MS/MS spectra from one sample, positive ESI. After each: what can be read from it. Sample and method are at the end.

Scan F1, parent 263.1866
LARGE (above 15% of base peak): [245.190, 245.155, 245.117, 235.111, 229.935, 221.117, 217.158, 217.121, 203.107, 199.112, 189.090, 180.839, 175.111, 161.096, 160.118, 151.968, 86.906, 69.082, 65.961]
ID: Ion formula probably C13H27O5+. A better scan would help confirm this. It comes off at 430 s.

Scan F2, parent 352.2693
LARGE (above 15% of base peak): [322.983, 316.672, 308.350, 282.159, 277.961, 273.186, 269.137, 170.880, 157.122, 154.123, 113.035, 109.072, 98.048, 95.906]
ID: Not annotated. It comes off at 437 s.

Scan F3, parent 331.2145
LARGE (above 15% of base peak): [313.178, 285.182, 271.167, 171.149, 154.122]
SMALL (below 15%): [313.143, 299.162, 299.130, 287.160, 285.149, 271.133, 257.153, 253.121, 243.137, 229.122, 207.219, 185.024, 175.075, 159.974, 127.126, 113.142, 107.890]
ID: Fragments with one fitting formula: 171.149 C9H19N2O+, 154.122 C9H16NO+. It comes off at 451 s.

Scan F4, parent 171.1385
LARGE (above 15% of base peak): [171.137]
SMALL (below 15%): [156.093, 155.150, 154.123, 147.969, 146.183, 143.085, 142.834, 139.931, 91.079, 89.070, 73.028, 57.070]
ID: Ion C10H19O2+, likely [M+H]+ of C10H18O2; structure open. It comes off at 462 s.

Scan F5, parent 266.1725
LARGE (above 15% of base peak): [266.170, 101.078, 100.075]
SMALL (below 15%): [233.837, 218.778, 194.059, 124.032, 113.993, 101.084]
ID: The ion is C13H25NNaO3+. Another ion of the same compound would help confirm this. It comes off at 464 s.

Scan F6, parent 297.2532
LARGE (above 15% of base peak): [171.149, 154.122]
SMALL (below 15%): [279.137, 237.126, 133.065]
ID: Ion formula probably C17H33N2O2+. It comes off at 466 s.
Peak formulas, by exact mass: m/z 154.122 C9H16NO+; m/z 171.149 C9H19N2O+
Candidates for C17H32N2O2 [M+H]+, with the chance of each: N-[3-(2-oxoazepan-1-yl)propyl]octanamide, CCCCCCCC(=O)NCCCN1CCCCCC1=O (0.13); not listed (0.87)

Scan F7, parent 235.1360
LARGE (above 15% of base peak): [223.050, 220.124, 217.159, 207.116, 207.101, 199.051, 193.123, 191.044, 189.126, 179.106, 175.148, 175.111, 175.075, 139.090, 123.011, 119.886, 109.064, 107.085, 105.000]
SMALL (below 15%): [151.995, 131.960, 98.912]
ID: No annotation. It comes off at 468 s.

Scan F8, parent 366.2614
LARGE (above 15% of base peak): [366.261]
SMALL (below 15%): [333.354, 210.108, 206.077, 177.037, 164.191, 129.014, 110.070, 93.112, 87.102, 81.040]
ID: Ion formula probably C19H37NNaO4+. Another ion of the same compound would help confirm this. It comes off at 494 s.

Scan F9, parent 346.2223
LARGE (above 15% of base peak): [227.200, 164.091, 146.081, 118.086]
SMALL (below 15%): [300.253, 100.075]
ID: Ion formula probably C17H32NO6+. A better scan would help confirm this. It comes off at 495 s.
Peak formulas, by exact mass: m/z 118.086 C5H12NO2+; m/z 146.081 C6H12NO3+; m/z 164.091 C6H14NO4+; m/z 227.200 C14H27O2+

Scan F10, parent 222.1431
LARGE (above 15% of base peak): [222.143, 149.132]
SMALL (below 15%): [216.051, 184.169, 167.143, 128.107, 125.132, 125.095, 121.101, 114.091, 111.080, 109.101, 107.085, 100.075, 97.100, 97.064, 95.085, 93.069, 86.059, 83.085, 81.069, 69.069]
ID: Ion formula probably C11H23ClNO+. The selected precursor is its M+2 isotope peak. It comes off at 499 s.

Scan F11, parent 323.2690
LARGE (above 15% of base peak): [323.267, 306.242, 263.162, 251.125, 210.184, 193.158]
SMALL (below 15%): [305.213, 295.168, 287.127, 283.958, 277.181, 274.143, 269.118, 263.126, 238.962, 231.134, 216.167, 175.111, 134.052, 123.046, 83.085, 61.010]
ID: Ion formula probably C19H35N2O2+. It comes off at 504 s.
Peak formulas, by exact mass: m/z 83.085 C6H11+; m/z 175.111 C12H15O+; m/z 193.158 C13H21O+; m/z 210.184 C13H24NO+; m/z 306.242 C19H32NO2+; m/z 323.267 C19H35N2O2+ precursor

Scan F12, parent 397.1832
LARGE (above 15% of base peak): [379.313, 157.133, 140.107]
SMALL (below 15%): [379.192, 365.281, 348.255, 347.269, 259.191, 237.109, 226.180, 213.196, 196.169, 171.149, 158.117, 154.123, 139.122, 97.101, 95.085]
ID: The ion is C18H30NaO8+. A better scan would help confirm this. Much of the strong signal is not assigned to this ion. It comes off at 509 s.

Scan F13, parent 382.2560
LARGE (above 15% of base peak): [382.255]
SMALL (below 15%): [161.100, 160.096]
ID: Ion C19H37NNaO5+, likely [M+Na]+ of C19H37NO5; structure open. Another ion of the same compound would help confirm this. It comes off at 525 s.
Peak formulas, by exact mass: m/z 160.096 C7H14NO3+; m/z 382.255 C19H37NNaO5+ precursor

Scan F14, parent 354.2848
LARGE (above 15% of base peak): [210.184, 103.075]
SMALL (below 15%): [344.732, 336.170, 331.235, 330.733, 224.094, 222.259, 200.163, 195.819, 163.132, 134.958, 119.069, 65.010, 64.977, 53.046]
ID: Ion C17H40NO6+, likely [M+NH4]+ of C17H36O6; structure open. Class: Organooxygen compounds. A better scan would help confirm this. It comes off at 532 s.
Peak formulas, by exact mass: m/z 103.075 C5H11O2+; m/z 119.069 C5H11O3+; m/z 163.132 C8H19O3+
Candidates for C17H36O6 [M+NH4]+, with the chance of each: CCCCOCCOCCOCOCCOCCOCCCC (0.38); not listed (0.62)

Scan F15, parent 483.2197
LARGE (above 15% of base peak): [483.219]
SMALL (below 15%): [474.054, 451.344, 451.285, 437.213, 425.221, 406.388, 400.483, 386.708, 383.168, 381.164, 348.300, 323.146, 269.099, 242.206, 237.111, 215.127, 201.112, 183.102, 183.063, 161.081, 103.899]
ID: Neutral losses: CH2O2 to 437.213. It comes off at 534 s.

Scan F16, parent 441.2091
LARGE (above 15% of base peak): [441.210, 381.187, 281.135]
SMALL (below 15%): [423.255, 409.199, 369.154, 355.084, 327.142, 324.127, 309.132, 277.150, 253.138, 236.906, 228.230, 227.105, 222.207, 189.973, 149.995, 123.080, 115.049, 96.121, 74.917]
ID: Ion C20H34NaO9+, likely [M+Na]+ of C20H34O9; structure open. It comes off at 545 s.
Peak formulas, by exact mass: m/z 123.080 C8H11O+; m/z 227.105 C15H15O2+; m/z 281.135 C13H22NaO5+; m/z 327.142 C16H23O7+; m/z 381.187 C18H30NaO7+; m/z 441.210 C20H34NaO9+ precursor

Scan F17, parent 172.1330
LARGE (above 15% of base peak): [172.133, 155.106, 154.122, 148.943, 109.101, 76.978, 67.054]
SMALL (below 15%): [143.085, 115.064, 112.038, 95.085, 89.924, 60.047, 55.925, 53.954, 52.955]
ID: Ion formula probably C9H18NO2+. May be an in-source fragment. It comes off at 546 s.
Peak formulas, by exact mass: m/z 67.054 C5H7+; m/z 95.085 C7H11+; m/z 109.101 C8H13+; m/z 154.122 C9H16NO+; m/z 155.106 C9H15O2+; m/z 172.133 C9H18NO2+ precursor

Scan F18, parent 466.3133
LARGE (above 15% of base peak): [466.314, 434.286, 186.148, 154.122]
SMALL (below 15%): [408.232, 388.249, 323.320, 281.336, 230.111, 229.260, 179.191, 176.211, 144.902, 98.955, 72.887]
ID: Neutral losses: CH4O to 434.286. Fragments with one fitting formula: 154.122 C9H16NO+. Candidate ion formulas, none certain: C24H45NNaO6+ (55% of fragment height); C26H44NO6+ (50% of fragment height). It comes off at 548 s.

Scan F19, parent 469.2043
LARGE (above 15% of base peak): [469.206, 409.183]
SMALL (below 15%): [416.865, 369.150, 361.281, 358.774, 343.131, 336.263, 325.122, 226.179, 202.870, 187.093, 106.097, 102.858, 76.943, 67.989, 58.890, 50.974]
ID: Neutral losses: C2H4O2 to 409.183. Fragments with one fitting formula: 106.097 C3H12N3O+. It comes off at 574 s.

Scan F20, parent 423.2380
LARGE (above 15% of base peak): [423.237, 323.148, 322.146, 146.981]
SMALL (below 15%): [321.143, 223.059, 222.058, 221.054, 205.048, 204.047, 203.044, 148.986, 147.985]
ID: The ion is C18H39NaO7P+. The selected precursor is its M+2 isotope peak. It comes off at 578 s.

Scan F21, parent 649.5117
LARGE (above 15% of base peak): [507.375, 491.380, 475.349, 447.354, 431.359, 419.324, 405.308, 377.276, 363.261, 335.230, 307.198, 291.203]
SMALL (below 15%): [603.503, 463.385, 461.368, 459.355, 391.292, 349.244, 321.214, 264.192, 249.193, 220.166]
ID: Candidate ion formulas, none certain: C38H69N2O6+ (100% of fragment height). It comes off at 704 s.

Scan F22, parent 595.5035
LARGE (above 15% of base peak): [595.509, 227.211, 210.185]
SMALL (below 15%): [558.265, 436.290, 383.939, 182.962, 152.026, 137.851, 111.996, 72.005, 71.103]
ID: Candidate ion formulas, none certain: C35H67N2O5+ (40% of fragment height). It comes off at 705 s.

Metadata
Source given for the study: environmental samples
MS platform: Q Exactive
Sample: material: deep seawater dissolved organic matter; setting: GOSHIP cruise, Pacific, deep water (>500 m)
Dataset: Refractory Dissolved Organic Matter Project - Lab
Tags: dissolved organic matter
Accession: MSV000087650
